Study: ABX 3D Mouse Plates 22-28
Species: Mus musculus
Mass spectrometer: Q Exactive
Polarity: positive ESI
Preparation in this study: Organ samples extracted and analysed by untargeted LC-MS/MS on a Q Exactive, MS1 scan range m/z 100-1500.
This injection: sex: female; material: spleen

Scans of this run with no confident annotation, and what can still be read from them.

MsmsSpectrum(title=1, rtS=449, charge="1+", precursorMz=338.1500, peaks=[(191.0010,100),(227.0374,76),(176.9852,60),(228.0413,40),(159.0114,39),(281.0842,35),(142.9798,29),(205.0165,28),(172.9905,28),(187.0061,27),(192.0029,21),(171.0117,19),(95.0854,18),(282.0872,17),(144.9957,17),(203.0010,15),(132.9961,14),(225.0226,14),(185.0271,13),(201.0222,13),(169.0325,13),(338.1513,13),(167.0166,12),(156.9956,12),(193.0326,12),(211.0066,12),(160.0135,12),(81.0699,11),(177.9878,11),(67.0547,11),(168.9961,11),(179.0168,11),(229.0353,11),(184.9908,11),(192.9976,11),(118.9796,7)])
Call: Low-mass fragments fit 95.0854 C7H11+, 81.0699 C6H9+, 67.0547 C5H7+. No confident formula. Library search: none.

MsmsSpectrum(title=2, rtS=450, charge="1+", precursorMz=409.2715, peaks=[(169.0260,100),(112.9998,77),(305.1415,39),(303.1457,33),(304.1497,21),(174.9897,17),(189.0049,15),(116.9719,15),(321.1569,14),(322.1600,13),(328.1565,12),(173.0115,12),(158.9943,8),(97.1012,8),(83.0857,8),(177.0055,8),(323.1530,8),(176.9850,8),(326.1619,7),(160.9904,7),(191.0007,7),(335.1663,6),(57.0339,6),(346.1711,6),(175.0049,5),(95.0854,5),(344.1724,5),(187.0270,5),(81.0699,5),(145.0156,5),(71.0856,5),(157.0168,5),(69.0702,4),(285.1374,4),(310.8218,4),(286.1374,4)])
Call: Ion formula probably C20H42O6P+. This scan alone may not settle the call. Some main peaks are unassigned, so the spectrum may be mixed.

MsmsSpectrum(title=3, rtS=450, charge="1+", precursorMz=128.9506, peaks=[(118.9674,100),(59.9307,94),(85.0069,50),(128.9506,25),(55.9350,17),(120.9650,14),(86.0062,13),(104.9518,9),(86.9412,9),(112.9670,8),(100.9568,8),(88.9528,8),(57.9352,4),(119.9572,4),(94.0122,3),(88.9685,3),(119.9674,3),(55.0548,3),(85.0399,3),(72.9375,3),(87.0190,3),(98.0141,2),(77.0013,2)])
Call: Reads as inorganic or metal-containing ion.

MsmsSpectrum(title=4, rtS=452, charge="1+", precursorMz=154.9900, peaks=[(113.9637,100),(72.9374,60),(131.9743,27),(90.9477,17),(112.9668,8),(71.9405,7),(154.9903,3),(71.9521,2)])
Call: Reads as inorganic or metal-containing ion.

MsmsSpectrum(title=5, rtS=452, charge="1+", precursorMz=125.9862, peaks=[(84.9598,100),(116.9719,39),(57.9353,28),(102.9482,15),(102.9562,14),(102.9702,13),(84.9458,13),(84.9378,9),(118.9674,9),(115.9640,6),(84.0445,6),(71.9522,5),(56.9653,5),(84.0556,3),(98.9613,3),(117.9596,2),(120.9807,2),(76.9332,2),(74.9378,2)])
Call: Reads as inorganic or metal-containing ion.

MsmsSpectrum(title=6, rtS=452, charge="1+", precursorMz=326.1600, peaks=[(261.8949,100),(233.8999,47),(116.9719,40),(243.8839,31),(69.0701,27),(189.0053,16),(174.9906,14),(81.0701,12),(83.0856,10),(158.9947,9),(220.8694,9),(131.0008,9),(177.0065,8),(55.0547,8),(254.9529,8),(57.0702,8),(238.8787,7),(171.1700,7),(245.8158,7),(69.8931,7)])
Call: Low-mass fragments fit 83.0856 C6H11+, 81.0701 C6H9+, 69.0701 C5H9+, 57.0702 C4H9+, 55.0547 C4H7+. No confident formula. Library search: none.

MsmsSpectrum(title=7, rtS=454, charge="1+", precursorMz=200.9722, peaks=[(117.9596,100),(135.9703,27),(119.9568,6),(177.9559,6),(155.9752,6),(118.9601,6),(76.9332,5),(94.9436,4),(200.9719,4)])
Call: Reads as inorganic or metal-containing ion.

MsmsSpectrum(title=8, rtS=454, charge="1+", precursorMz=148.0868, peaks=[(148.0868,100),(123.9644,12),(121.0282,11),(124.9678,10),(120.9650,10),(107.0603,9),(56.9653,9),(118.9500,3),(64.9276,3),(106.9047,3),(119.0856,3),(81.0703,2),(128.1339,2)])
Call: Ion formula probably C8H10N3+.

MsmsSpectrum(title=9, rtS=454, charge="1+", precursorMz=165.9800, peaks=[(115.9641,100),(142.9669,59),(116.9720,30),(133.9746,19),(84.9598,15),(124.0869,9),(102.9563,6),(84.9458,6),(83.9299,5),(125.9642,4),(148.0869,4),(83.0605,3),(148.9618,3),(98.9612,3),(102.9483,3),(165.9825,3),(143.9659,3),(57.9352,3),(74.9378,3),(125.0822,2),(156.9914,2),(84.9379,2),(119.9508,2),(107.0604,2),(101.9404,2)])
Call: Reads as inorganic or metal-containing ion.

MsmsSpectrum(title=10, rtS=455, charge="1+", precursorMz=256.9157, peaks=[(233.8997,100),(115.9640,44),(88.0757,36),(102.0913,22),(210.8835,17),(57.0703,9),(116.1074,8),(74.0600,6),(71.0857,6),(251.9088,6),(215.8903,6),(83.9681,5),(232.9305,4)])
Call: Reads as inorganic or metal-containing ion.

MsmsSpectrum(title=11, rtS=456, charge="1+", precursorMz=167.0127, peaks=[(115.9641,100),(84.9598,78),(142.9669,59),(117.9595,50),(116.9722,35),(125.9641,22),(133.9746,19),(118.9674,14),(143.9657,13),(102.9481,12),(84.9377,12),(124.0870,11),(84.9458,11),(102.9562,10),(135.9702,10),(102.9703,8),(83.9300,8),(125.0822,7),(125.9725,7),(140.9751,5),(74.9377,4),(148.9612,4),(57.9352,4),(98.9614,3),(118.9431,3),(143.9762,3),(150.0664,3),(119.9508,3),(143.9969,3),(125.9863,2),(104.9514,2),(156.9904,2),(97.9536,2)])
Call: Reads as inorganic or metal-containing ion.

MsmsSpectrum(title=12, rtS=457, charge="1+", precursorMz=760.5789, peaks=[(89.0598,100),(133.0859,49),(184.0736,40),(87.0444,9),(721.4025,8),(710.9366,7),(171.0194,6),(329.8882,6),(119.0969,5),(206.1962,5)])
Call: Low-mass fragments fit 133.0859 C6H13O3+, 89.0598 C4H9O2+, 87.0444 C4H7O2+. Often a marker: 133.0859 (polyethylene glycol unit), 89.0598 (polyethylene glycol unit); isomers are possible. No confident formula. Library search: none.

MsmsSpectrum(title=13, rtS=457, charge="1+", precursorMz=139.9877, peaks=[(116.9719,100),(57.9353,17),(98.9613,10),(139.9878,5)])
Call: Reads as inorganic or metal-containing ion.

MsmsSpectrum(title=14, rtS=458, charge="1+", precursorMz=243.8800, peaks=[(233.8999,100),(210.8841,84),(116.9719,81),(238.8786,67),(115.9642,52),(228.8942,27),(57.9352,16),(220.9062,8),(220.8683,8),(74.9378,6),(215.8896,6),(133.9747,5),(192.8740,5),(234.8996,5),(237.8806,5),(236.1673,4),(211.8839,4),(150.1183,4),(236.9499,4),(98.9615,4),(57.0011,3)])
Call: Reads as inorganic or metal-containing ion.

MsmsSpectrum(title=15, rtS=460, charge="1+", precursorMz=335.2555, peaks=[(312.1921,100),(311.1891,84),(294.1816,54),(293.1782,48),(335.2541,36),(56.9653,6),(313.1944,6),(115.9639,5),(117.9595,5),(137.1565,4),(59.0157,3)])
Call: Ion formula C19H36NaO3+; adduct and structure open. This ion alone may not settle the call. Some main peaks are unassigned, so the spectrum may be mixed.

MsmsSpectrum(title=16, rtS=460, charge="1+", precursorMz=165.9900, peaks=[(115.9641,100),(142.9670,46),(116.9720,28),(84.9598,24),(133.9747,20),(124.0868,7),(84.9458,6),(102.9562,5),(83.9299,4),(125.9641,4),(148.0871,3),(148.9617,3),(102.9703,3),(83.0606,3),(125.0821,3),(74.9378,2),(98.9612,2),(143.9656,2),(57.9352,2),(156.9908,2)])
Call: Reads as inorganic or metal-containing ion.
